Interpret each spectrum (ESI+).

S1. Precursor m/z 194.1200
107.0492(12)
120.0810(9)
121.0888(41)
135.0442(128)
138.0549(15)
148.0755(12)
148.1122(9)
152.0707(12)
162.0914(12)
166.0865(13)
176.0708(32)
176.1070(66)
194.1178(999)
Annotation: Likely formula C11H15NO2 ([M+H]+, ion C11H16NO2+). Elutes at 92 s.
Peak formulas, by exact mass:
194.1178: C11H16NO2+ precursor
176.1070: C11H14NO+ (H2O lost)
166.0865: C9H12NO2+ (C2H4 lost)
162.0914: C10H12NO+ (CH4O lost)
152.0707: C8H10NO2+ (C3H6 lost)
148.1122: C10H14N+ (CH2O2 lost)
148.0755: C9H10NO+ (C2H6O lost)
138.0549: C7H8NO2+ (C4H8 lost)
135.0442: C8H7O2+ (C3H9N lost)
121.0888: C8H11N+•
120.0810: C8H10N+ (C3H6O2 lost)
107.0492: C7H7O+ (C4H9NO lost)

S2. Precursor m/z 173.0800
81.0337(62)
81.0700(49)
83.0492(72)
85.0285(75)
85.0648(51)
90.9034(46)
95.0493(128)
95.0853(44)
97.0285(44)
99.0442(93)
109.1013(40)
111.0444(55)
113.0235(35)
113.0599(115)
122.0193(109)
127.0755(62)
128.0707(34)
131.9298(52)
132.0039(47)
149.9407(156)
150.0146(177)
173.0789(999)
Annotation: Losses from the precursor: CH2O2 to 127.0755, C2H4O2 to 113.0599. Fragments with one fitting formula: 128.0707 C6H10NO2+, 127.0755 C7H11O2+, 113.0599 C6H9O2+, 113.0235 C5H5O3+, 111.0444 C6H7O2+, 99.0442 C5H7O2+, 97.0285 C5H5O2+, 95.0853 C7H11+, 95.0493 C6H7O+, 85.0648 C5H9O+, 85.0285 C4H5O2+, 83.0492 C5H7O+, 81.0700 C6H9+, 81.0337 C5H5O+. No confident formula. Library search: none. Elutes at 66 s.

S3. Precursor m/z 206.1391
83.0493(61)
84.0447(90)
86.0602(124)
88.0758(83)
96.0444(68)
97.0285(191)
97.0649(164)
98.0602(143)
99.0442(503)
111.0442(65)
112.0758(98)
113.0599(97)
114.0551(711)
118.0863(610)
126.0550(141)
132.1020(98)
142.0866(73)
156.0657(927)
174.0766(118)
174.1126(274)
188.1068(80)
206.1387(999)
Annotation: The ion is C9H20NO4+. Elutes at 64 s.
Peak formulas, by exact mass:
206.1387: C9H20NO4+ precursor
174.1126: C8H16NO3+ (CH4O lost)
142.0866: C7H12NO2+ (C2H8O2 lost)
132.1020: C6H14NO2+ (C3H6O2 lost)
126.0550: C6H8NO2+ (C3H12O2 lost)
118.0863: C5H12NO2+ (C4H8O2 lost)
113.0599: C6H9O2+ (C3H11NO2 lost)
112.0758: C6H10NO+ (C3H10O3 lost)
111.0442: C6H7O2+ (C3H13NO2 lost)
99.0442: C5H7O2+
98.0602: C5H8NO+
97.0649: C6H9O+
97.0285: C5H5O2+
96.0444: C5H6NO+
88.0758: C4H10NO+
86.0602: C4H8NO+
84.0447: C4H6NO+
83.0493: C5H7O+

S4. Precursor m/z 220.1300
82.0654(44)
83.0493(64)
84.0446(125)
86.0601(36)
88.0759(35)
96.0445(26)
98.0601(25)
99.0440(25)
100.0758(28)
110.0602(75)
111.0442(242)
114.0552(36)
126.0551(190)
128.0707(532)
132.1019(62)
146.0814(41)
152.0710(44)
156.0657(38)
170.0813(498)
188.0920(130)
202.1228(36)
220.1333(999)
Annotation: Candidate ion formulas, none certain: C8H18N3O4+ (score 0.64, explains 97%). The first would be C8H17N3O4 as [M+H]+. If C8H18N3O4+: peaks explained: 156.0657 C7H10NO3+, 146.0814 C6H12NO3+, 132.1019 C6H14NO2+, 128.0707 C6H10NO2+, 126.0551 C6H8NO2+, 114.0552 C5H8NO2+, 111.0442 C6H7O2+, 110.0602 C6H8NO+, 100.0758 C5H10NO+, 99.0440 C5H7O2+, 98.0601 C5H8NO+, 96.0445 C5H6NO+, 88.0759 C4H10NO+, 86.0601 C4H8NO+, 84.0446 C4H6NO+, 83.0493 C5H7O+, 82.0654 C5H8N+. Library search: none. Elutes at 80 s.

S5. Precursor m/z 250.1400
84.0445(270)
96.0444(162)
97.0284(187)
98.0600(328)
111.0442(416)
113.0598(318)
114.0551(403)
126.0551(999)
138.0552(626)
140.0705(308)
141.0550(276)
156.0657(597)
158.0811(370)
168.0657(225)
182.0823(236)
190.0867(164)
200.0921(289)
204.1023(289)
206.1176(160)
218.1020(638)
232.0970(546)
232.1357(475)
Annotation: Fragments with one fitting formula: 158.0811 C7H12NO3+, 156.0657 C7H10NO3+, 141.0550 C7H9O3+, 140.0705 C7H10NO2+, 126.0551 C6H8NO2+, 114.0551 C5H8NO2+, 113.0598 C6H9O2+, 111.0442 C6H7O2+, 98.0600 C5H8NO+, 97.0284 C5H5O2+, 96.0444 C5H6NO+, 84.0445 C4H6NO+. No confident formula. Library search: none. Elutes at 81 s.

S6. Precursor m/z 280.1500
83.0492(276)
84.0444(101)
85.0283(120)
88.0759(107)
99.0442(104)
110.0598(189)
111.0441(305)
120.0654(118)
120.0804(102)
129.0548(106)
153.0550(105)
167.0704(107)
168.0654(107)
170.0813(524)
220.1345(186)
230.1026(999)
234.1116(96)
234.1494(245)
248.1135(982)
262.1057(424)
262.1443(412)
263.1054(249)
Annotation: Fragments with one fitting formula: 129.0548 C6H9O3+, 120.0654 C4H10NO3+, 110.0598 C6H8NO+, 99.0442 C5H7O2+, 88.0759 C4H10NO+, 85.0283 C4H5O2+, 84.0444 C4H6NO+, 83.0492 C5H7O+. No confident formula. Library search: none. Elutes at 70 s.

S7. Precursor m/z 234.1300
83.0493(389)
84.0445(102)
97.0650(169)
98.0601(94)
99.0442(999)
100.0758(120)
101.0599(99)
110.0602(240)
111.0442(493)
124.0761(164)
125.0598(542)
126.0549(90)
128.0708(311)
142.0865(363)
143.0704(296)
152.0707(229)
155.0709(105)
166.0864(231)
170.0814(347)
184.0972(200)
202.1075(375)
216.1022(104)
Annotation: No confident formula. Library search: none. Elutes at 80 s.

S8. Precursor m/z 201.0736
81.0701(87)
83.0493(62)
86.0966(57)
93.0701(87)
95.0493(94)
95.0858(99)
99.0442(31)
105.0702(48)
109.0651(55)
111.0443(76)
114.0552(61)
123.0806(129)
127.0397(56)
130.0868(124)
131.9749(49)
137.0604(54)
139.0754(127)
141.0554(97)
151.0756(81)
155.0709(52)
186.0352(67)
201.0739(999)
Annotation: No confident formula. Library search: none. Elutes at 75 s.

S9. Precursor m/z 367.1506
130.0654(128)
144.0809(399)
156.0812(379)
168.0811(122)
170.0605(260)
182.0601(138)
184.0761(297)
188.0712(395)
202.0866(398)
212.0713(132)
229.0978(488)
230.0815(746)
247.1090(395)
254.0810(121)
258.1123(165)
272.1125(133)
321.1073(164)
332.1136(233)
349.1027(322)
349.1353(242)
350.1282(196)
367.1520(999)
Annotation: Losses from the precursor: H2O + NH3 to 332.1136. Candidate ion formulas, none certain: C17H23N2O7+ (score 0.83, explains 72%). The first would be C17H22N2O7 as [M+H]+. If C17H23N2O7+: fragments: 332.1136 C17H18NO6+, 272.1125 C12H18NO6+, 258.1123 C15H16NO3+, 254.0810 C15H12NO3+, 230.0815 C13H12NO3+, 229.0978 C13H13N2O2+, 202.0866 C12H12NO2+, 188.0712 C11H10NO2+, 184.0761 C12H10NO+, 182.0601 C12H8NO+, 170.0605 C11H8NO+, 168.0811 C12H10N+, 156.0812 C11H10N+, 144.0809 C10H10N+, 130.0654 C9H8N+. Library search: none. Elutes at 91 s.

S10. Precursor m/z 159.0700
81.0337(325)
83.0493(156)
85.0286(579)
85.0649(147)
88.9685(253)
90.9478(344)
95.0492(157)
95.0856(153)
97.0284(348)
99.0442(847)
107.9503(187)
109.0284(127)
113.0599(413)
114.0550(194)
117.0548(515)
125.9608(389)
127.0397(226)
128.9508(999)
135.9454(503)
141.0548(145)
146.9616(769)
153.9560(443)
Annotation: Reads as inorganic or metal-containing ion. A better scan would help confirm this. Elutes at 85 s.

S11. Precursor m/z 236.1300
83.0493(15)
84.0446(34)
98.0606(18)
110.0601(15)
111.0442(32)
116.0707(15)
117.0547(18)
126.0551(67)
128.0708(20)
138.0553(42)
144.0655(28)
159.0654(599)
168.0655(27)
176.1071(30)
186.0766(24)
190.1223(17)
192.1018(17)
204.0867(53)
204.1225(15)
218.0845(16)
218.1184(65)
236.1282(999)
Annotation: Likely formula C13H17NO3 ([M+H]+, ion C13H18NO3+). Elutes at 63 s.

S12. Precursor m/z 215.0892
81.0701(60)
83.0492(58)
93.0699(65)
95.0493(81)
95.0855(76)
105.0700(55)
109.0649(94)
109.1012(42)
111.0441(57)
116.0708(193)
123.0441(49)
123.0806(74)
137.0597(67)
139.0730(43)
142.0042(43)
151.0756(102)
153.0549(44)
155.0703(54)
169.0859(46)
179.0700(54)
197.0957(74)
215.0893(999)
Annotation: Fragments with one fitting formula: 105.0700 C8H9+. No confident formula. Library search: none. Elutes at 86 s.

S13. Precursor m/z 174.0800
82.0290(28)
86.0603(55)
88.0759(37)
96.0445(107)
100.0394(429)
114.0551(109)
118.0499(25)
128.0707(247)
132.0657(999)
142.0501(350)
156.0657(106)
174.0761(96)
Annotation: No confident formula. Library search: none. Elutes at 89 s.

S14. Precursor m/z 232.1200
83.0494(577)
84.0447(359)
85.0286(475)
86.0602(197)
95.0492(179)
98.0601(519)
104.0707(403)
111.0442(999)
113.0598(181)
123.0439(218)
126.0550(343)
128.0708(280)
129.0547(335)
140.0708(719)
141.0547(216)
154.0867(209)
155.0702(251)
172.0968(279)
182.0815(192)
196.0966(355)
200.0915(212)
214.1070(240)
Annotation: Fragments with one fitting formula: 154.0867 C8H12NO2+, 141.0547 C7H9O3+, 140.0708 C7H10NO2+, 129.0547 C6H9O3+, 128.0708 C6H10NO2+, 126.0550 C6H8NO2+, 113.0598 C6H9O2+, 111.0442 C6H7O2+, 104.0707 C4H10NO2+, 98.0601 C5H8NO+, 95.0492 C6H7O+, 86.0602 C4H8NO+, 85.0286 C4H5O2+, 84.0447 C4H6NO+, 83.0494 C5H7O+. No confident formula. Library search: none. Elutes at 66 s.

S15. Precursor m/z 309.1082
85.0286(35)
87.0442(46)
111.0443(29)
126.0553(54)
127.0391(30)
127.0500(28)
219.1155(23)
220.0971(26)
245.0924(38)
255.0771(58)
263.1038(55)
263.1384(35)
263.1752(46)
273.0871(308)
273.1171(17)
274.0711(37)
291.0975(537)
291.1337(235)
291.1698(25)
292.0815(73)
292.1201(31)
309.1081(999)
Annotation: Likely formula C14H16N2O6 ([M+H]+, ion C14H17N2O6+). Elutes at 89 s.
Peak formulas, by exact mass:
309.1081: C14H17N2O6+ precursor
292.0815: C14H14NO6+ (NH3 lost)
291.0975: C14H15N2O5+ (H2O lost)
274.0711: C14H12NO5+ (H2O + NH3 lost)
273.0871: C14H13N2O4+ (2 H2O lost)
263.1038: C13H15N2O4+ (CH2O2 lost)
255.0771: C14H11N2O3+ (3 H2O lost)
245.0924: C13H13N2O3+ (CH2O2 + H2O lost)
220.0971: C12H14NO3+ (C2H3NO3 lost)
127.0500: C5H7N2O2+
127.0391: C6H7O3+
126.0553: C6H8NO2+
111.0443: C6H7O2+
87.0442: C4H7O2+
85.0286: C4H5O2+

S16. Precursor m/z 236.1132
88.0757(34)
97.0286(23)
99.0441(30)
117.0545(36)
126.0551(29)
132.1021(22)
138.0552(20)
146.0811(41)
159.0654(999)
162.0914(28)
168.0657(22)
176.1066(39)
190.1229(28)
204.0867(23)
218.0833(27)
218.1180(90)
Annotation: [M+NH4]+ of C9H14O6, probably triacetin, CC(=O)OCC(COC(C)=O)OC(C)=O. Elutes at 80 s.
Peak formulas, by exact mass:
159.0654: C7H11O4+ (C2H7NO2 lost)
Possible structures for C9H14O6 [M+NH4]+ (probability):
triacetin, CC(=O)OCC(COC(C)=O)OC(C)=O: 0.80
1,1-diacetyloxypropan-2-yl acetate, CC(=O)OC(C)C(OC(C)=O)OC(C)=O: 0.04
not listed: 0.16

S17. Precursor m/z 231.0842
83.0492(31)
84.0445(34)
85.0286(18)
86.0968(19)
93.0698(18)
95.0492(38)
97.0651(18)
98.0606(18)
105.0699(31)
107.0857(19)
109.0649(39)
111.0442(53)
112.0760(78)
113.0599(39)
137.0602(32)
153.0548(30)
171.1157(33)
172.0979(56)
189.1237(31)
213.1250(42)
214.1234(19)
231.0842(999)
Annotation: Fragments with one fitting formula: 112.0760 C6H10NO+, 107.0857 C8H11+, 105.0699 C8H9+, 98.0606 C5H8NO+, 95.0492 C6H7O+, 93.0698 C7H9+, 84.0445 C4H6NO+. No confident formula. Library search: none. Elutes at 68 s.

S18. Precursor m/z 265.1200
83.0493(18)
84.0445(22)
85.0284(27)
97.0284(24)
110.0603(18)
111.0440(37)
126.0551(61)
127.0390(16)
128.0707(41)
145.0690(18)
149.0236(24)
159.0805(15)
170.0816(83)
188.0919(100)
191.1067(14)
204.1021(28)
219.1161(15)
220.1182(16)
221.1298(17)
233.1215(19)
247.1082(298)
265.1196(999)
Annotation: Losses from the precursor: H2O to 247.1082. Fragments with one fitting formula: 170.0816 C8H12NO3+, 128.0707 C6H10NO2+, 127.0390 C6H7O3+, 126.0551 C6H8NO2+, 111.0440 C6H7O2+, 110.0603 C6H8NO+, 97.0284 C5H5O2+, 85.0284 C4H5O2+, 84.0445 C4H6NO+, 83.0493 C5H7O+. No confident formula. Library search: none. Elutes at 75 s.

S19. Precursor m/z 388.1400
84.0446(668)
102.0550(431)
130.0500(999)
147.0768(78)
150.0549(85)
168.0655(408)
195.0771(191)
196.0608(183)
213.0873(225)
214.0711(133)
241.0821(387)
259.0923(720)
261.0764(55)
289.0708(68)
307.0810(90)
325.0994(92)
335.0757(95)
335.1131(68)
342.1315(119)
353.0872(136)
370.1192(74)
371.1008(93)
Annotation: Fragments with one fitting formula: 168.0655 C8H10NO3+, 147.0768 C5H11N2O3+, 130.0500 C5H8NO3+, 102.0550 C4H8NO2+, 84.0446 C4H6NO+. No confident formula. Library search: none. Elutes at 85 s.

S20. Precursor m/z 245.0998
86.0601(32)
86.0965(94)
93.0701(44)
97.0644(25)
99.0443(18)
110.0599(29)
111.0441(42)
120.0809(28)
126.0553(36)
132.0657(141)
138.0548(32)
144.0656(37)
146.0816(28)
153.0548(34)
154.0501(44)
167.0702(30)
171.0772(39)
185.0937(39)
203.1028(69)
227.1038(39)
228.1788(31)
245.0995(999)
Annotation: Fragments with one fitting formula: 138.0548 C7H8NO2+, 126.0553 C6H8NO2+, 120.0809 C8H10N+, 110.0599 C6H8NO+, 97.0644 C6H9O+, 93.0701 C7H9+, 86.0965 C5H12N+, 86.0601 C4H8NO+. No confident formula. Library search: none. Elutes at 69 s.

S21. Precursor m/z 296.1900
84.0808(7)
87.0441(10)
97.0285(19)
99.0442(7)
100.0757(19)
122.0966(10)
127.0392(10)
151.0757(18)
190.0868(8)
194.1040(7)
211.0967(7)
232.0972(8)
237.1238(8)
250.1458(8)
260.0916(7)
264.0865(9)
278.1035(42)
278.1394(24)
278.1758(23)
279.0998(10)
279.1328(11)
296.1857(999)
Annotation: Fragments with one fitting formula: 122.0966 C8H12N+, 87.0441 C4H7O2+, 84.0808 C5H10N+. No confident formula. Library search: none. Elutes at 81 s.

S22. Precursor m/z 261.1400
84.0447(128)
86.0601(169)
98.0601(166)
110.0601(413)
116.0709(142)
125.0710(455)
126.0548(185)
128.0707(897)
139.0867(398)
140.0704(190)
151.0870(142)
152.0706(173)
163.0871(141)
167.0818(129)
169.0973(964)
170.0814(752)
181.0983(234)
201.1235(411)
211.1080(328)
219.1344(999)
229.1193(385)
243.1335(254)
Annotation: Fragments with one fitting formula: 169.0973 C8H13N2O2+, 139.0867 C7H11N2O+, 128.0707 C6H10NO2+, 125.0710 C6H9N2O+, 116.0709 C5H10NO2+, 110.0601 C6H8NO+, 98.0601 C5H8NO+, 86.0601 C4H8NO+, 84.0447 C4H6NO+. No confident formula. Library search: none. Elutes at 72 s.

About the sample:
Source given for the study: environmental samples
MS platform: Q Exactive
Study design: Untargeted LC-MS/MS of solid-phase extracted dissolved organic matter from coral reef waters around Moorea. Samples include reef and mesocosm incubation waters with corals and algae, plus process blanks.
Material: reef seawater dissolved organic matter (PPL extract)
Extract: solid-phase extraction (PPL)
Setting: coral reef, Moorea
Dataset: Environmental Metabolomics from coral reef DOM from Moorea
